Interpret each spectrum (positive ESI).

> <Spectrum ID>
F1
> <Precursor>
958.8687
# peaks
573.4863;0.01 C37H65O4+
575.5070;0.05 C37H67O4+
577.5118;0.01
601.5161;0.09 C39H69O4+
603.5318;0.07 C39H71O4+
604.5314;0.01
631.5799;0.01
657.5760;0.02
659.5933;0.19
661.6099;0.13 C43H81O4+
685.6087;0.08
687.6233;0.03
923.8289;0.01
940.9471;0.01
941.8335;0.02
941.8658;0.01
955.8038;0.01
958.8750;1.00 C61H116NO6+ (precursor)
Call: Ion formula probably C61H116NO6+. This scan alone may not settle the call. RT = 11.2 min

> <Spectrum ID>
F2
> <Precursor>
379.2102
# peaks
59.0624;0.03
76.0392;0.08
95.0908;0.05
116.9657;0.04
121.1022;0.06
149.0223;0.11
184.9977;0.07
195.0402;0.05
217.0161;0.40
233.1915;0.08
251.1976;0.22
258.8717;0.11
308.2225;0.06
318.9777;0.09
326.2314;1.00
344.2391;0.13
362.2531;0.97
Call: By mass alone: 121.1022 C9H13+, 76.0392 C2H6NO2+. RT = 17.9 min

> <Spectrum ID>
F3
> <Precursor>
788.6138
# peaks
184.0745;0.23 C5H15NO4P+
185.0826;0.05
594.2502;0.01
770.6478;0.01
788.6139;1.00 C44H87NO8P+ (precursor)
Call: Likely formula C44H86NO8P ([M+H]+, ion C44H87NO8P+). Likely class: Glycerophospholipids. RT = 10.9 min

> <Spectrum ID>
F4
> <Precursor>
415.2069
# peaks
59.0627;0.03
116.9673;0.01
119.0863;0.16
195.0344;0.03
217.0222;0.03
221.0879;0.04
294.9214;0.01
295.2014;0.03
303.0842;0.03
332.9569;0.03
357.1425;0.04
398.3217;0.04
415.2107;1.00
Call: Ion formula probably C22H32NaO6+. RT = 14.5 min

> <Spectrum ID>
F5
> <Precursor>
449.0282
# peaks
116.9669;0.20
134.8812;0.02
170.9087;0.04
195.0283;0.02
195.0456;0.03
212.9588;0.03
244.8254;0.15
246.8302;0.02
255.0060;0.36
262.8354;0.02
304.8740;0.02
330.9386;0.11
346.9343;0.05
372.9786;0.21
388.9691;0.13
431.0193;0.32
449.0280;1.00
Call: Likely inorganic or metal-containing ion. RT = 18.0 min

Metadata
Species: Homo sapiens
Sample metadata: time: 3 months; material: serum; method: positive mode; clinical group: no significant arthralgia, stayed on therapy; treatment: aromatase inhibitor therapy
Data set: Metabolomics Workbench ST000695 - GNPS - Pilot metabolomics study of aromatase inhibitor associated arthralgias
